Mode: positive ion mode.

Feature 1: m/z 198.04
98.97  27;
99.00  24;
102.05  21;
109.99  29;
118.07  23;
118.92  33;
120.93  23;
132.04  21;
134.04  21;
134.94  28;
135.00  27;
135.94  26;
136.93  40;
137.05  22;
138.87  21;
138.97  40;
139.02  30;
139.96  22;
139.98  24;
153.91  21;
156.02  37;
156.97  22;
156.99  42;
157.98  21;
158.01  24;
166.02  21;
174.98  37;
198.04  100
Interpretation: Reads as inorganic or metal-containing ion. Retention time: 4.3 min.

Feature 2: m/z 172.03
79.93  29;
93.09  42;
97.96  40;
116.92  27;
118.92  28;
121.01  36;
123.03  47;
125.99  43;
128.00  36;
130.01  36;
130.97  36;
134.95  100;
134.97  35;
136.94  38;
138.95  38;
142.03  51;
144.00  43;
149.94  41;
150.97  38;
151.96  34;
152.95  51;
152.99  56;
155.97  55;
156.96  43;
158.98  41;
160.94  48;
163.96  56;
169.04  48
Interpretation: Reads as inorganic or metal-containing ion. Retention time: 6.8 min.

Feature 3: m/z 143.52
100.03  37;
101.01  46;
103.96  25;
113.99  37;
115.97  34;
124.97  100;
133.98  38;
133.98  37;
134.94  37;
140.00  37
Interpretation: Reads as inorganic or metal-containing ion. Retention time: 7.5 min.

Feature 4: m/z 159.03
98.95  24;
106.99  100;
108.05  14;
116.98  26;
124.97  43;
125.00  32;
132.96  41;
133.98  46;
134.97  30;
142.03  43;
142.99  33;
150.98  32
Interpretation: Reads as inorganic or metal-containing ion. Retention time: 8.7 min.

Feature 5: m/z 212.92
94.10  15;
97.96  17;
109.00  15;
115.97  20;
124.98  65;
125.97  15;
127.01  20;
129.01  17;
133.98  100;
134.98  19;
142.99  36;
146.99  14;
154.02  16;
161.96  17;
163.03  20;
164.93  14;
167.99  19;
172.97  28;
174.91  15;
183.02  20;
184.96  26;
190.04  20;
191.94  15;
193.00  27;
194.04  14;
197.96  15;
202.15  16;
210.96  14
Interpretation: Reads as inorganic or metal-containing ion. Retention time: 10.4 min.

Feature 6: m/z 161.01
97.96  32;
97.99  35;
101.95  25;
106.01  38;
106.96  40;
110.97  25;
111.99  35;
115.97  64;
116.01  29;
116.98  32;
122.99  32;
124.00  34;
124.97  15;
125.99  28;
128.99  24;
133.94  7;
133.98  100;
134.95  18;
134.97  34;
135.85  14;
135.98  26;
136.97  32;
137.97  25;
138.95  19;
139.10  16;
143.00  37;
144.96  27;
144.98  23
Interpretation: Reads as inorganic or metal-containing ion. Retention time: 10.4 min.

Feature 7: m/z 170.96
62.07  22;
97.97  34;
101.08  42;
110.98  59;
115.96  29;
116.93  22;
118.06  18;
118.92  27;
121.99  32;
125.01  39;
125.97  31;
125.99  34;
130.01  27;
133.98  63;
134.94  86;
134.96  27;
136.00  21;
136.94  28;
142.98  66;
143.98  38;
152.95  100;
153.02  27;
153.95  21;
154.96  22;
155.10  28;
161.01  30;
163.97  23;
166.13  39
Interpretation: Reads as inorganic or metal-containing ion. Retention time: 10.5 min.

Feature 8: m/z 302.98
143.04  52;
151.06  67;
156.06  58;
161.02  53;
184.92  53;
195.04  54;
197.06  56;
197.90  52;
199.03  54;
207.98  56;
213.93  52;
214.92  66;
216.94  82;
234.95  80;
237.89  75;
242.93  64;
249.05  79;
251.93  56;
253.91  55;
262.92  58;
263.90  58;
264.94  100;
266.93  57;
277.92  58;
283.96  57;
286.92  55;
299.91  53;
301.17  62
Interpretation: Reads as inorganic or metal-containing ion. Retention time: 10.6 min.

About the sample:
Species: Mus musculus
MS platform: maXis
Study design: Mass spectrometry of mouse samples from a maternal immune stimulation model of autism. Samples cover feces, intestine, cecum, brain and serum, plus plant feed and control runs.
Run details: material: brain
Project: Autism MIA mouse model 20140808
